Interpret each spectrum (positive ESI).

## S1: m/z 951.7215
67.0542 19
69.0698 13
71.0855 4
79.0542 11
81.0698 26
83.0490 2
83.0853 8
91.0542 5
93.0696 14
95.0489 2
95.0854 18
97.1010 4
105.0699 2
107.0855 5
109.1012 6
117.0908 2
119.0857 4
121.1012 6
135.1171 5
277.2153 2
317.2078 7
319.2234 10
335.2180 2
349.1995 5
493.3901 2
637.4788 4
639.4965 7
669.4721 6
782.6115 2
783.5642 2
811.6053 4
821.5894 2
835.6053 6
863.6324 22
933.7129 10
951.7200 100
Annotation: Ion formula probably C57H100NaO9+. Another ion of the same compound would help confirm this. Confidence 0.56. It comes off at 5.4 min.
Peak assignments: 67.0542 C5H7+ | 69.0698 C5H9+ | 71.0855 C5H11+ | 79.0542 C6H7+ | 81.0698 C6H9+ | 83.0490 C5H7O+ | 83.0853 C6H11+ | 91.0542 C7H7+ | 93.0696 C7H9+ | 95.0489 C6H7O+ | 95.0854 C7H11+ | 97.1010 C7H13+ | 105.0699 C8H9+ | 107.0855 C8H11+ | 109.1012 C8H13+ | 117.0908 C6H13O2+ | 119.0857 C9H11+ | 121.1012 C9H13+ | 135.1171 C10H15+ | 277.2153 C18H29O2+ | 317.2078 C18H30NaO3+ | 319.2234 C18H32NaO3+ | 335.2180 C18H32NaO4+ | 349.1995 C20H29O5+ | 637.4788 C39H66NaO5+ | 669.4721 C41H65O7+ | 821.5894 C49H82NaO8+ | 835.6053 C50H84NaO8+ | 863.6324 C52H88NaO8+ | 933.7129 C57H98NaO8+ | 951.7200 C57H100NaO9+ (precursor)

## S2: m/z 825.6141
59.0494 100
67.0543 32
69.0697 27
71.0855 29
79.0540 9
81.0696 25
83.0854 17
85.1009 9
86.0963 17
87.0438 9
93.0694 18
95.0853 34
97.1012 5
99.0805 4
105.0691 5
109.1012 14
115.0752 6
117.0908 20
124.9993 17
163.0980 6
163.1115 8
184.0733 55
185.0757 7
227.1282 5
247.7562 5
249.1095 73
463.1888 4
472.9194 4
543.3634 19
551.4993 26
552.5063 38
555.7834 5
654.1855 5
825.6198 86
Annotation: Low-mass fragments fit 163.1115 C11H15O+, 117.0908 C6H13O2+, 115.0752 C6H11O2+, 109.1012 C8H13+, 97.1012 C7H13+, 95.0853 C7H11+, 93.0694 C7H9+, 87.0438 C4H7O2+, 86.0963 C5H12N+, 85.1009 C6H13+, 83.0854 C6H11+, 81.0696 C6H9+, 79.0540 C6H7+, 71.0855 C5H11+, 69.0697 C5H9+, 67.0543 C5H7+, 59.0494 C3H7O+. It comes off at 5.4 min.

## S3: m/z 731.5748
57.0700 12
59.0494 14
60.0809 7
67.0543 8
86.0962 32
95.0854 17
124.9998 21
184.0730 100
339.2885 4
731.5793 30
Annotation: Low-mass fragments fit 95.0854 C7H11+, 86.0962 C5H12N+, 67.0543 C5H7+, 60.0809 C3H10N+, 59.0494 C3H7O+, 57.0700 C4H9+. It comes off at 5.4 min.

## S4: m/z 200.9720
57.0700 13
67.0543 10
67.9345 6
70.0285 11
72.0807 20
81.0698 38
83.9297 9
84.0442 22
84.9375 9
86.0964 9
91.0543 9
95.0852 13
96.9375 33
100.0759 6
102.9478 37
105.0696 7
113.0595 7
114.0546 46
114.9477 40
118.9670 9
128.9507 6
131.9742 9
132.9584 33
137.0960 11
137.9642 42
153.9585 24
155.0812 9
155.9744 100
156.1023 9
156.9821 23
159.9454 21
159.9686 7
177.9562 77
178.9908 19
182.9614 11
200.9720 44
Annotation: Reads as inorganic or metal-containing ion. This scan alone may not settle the call. Confidence 0.78. It comes off at 5.9 min.

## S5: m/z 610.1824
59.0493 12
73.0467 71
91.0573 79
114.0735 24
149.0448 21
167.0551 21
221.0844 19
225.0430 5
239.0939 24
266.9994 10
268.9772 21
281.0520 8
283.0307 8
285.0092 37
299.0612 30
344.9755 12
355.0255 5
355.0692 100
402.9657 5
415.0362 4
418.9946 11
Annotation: Reads as siloxane background ion. Confidence 0.95. It comes off at 5.5 min.

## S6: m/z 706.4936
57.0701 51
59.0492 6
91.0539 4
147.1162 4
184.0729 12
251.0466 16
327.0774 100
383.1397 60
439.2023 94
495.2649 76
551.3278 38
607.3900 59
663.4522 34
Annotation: Low-mass fragments fit 59.0492 C3H7O+, 57.0701 C4H9+. It comes off at 5.3 min.

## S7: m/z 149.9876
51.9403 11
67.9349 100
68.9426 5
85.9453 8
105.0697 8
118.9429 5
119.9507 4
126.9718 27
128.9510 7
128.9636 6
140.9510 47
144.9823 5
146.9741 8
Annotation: Reads as inorganic or metal-containing ion. Confidence 0.80. It comes off at 5.8 min.

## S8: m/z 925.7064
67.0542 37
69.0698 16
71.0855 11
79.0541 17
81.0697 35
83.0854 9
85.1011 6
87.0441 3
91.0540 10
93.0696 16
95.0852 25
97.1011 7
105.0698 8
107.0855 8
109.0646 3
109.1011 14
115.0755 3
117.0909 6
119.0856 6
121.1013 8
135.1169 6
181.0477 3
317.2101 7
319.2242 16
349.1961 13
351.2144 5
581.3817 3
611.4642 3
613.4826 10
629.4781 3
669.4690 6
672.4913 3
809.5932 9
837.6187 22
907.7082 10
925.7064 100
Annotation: Low-mass fragments fit 135.1169 C10H15+, 121.1013 C9H13+, 119.0856 C9H11+, 117.0909 C6H13O2+, 115.0755 C6H11O2+, 109.1011 C8H13+, 109.0646 C7H9O+, 107.0855 C8H11+, 105.0698 C8H9+, 97.1011 C7H13+, 95.0852 C7H11+, 93.0696 C7H9+, 91.0540 C7H7+, 87.0441 C4H7O2+, 85.1011 C6H13+, 83.0854 C6H11+, 81.0697 C6H9+, 79.0541 C6H7+, 71.0855 C5H11+, 69.0698 C5H9+, 67.0542 C5H7+. It comes off at 5.3 min.

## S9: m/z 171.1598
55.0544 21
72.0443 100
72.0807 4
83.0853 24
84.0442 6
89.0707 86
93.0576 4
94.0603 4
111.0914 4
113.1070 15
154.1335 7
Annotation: Ion formula probably C8H19N4+. Another ion of the same compound would help confirm this. It comes off at 5.4 min.

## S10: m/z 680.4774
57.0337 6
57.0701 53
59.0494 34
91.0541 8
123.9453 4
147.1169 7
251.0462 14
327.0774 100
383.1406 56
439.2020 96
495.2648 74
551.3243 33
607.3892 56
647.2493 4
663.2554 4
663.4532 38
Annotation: Likely Tris(2,4-di-tert-butylphenyl)phosphate, CC(C)(C)c1ccc(OP(=O)(Oc2ccc(C(C)(C)C)cc2C(C)(C)C)Oc2ccc(C(C)(C)C)cc2C(C)(C)C)c(C(C)(C)C)c1 (C42H63O4P, [M+NH4]+). Confidence 0.71. It comes off at 5.4 min.
Chance of each structure for C42H63O4P [M+NH4]+: Tris(2,4-di-tert-butylphenyl)phosphate, CC(C)(C)c1ccc(OP(=O)(Oc2ccc(C(C)(C)C)cc2C(C)(C)C)Oc2ccc(C(C)(C)C)cc2C(C)(C)C)c(C(C)(C)C)c1 71% | other 29%
Peak assignments: 57.0337 C3H5O+ | 57.0701 C4H9+ (piece *C(C)(C)C) | 59.0494 C3H7O+ | 91.0541 C7H7+ | 147.1169 C11H15+ | 251.0462 C12H12O4P+ | 327.0774 C18H16O4P+ | 383.1406 C22H24O4P+ | 439.2020 C26H32O4P+ | 495.2648 C30H40O4P+ | 607.3892 C38H56O4P+ | 663.4532 C42H64O4P+

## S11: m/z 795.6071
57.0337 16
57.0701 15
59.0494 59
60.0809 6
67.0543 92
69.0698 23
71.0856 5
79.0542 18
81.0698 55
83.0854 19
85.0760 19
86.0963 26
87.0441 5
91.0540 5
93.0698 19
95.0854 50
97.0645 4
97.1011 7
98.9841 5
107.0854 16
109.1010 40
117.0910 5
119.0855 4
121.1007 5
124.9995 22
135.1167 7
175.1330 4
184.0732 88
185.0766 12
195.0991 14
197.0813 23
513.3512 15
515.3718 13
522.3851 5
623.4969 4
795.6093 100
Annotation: Tentatively the lipid PC O-38:5 (C46H84NO7P, [M+H]+). The selected precursor is its M+1 isotope peak. Confidence 0.64. It comes off at 5.4 min.

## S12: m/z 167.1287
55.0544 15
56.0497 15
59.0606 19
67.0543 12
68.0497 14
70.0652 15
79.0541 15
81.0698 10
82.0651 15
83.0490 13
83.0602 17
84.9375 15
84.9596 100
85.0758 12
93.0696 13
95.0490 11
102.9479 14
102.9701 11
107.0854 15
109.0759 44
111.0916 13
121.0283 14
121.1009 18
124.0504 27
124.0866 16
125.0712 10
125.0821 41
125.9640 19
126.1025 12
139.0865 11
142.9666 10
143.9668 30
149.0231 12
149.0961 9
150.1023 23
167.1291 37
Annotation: Ion formula C8H15N4+; adduct and structure open. It comes off at 5.8 min.

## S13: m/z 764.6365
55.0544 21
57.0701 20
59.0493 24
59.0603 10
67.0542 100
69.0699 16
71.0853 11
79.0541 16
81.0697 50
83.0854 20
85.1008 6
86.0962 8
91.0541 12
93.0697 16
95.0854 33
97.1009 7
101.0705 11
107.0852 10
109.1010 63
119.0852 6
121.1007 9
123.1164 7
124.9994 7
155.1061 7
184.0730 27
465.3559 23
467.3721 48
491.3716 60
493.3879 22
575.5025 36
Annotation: Low-mass fragments fit 155.1061 C9H15O2+, 123.1164 C9H15+, 121.1007 C9H13+, 119.0852 C9H11+, 109.1010 C8H13+, 107.0852 C8H11+, 101.0705 C4H9N2O+, 97.1009 C7H13+, 95.0854 C7H11+, 93.0697 C7H9+, 91.0541 C7H7+, 86.0962 C5H12N+, 85.1008 C6H13+, 83.0854 C6H11+, 81.0697 C6H9+, 79.0541 C6H7+, 71.0853 C5H11+, 69.0699 C5H9+, 67.0542 C5H7+, 59.0603 C2H7N2+, 59.0493 C3H7O+, 57.0701 C4H9+, 55.0544 C4H7+. It comes off at 5.3 min.

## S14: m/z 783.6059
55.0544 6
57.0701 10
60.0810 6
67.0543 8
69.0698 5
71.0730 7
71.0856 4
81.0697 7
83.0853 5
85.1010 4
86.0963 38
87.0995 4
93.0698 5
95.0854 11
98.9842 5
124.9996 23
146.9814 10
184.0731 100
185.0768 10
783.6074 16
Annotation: Low-mass fragments fit 95.0854 C7H11+, 93.0698 C7H9+, 86.0963 C5H12N+, 83.0853 C6H11+, 81.0697 C6H9+, 69.0698 C5H9+, 67.0543 C5H7+, 60.0810 C3H10N+, 57.0701 C4H9+, 55.0544 C4H7+. It comes off at 5.6 min.

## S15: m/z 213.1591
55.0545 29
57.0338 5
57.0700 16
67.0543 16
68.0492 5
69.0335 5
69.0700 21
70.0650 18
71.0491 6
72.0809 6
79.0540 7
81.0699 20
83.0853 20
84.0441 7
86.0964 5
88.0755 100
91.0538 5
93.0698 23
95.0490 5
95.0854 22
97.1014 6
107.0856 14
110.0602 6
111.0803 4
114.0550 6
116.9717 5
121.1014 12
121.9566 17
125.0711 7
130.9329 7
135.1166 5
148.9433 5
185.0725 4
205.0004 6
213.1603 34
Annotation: Ion C11H21N2O2+, likely [M+H]+ of C11H20N2O2; structure open. Confidence 0.73. It comes off at 5.8 min.
Peak assignments: 55.0545 C4H7+ | 57.0338 C3H5O+ | 57.0700 C4H9+ | 67.0543 C5H7+ | 68.0492 C4H6N+ | 69.0335 C4H5O+ | 69.0700 C5H9+ | 70.0650 C4H8N+ | 71.0491 C4H7O+ | 72.0809 C4H10N+ | 79.0540 C6H7+ | 81.0699 C6H9+ | 83.0853 C6H11+ | 84.0441 C4H6NO+ | 86.0964 C5H12N+ | 88.0755 C4H10NO+ | 91.0538 C7H7+ | 93.0698 C7H9+ | 95.0490 C6H7O+ | 95.0854 C7H11+ | 97.1014 C7H13+ | 107.0856 C8H11+ | 110.0602 C6H8NO+ | 111.0803 C7H11O+ | 114.0550 C5H8NO2+ | 121.1014 C9H13+ | 125.0711 C6H9N2O+ | 135.1166 C10H15+ | 213.1603 C11H21N2O2+ (precursor)

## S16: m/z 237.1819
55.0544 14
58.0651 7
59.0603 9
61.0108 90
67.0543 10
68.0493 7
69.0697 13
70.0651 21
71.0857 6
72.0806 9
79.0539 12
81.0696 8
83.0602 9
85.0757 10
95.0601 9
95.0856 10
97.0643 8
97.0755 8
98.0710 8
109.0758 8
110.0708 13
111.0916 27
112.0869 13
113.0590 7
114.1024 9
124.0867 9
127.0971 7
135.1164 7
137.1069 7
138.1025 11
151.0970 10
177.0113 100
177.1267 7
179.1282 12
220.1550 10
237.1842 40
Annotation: Ion formula C11H21N6+; adduct and structure open. Another ion of the same compound would help confirm this. It comes off at 5.5 min.

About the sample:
Mass spectrometer: Q Exactive
Run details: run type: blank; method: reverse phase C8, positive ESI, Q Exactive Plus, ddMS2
Title: Mice GIMap Large-Intestine Positive
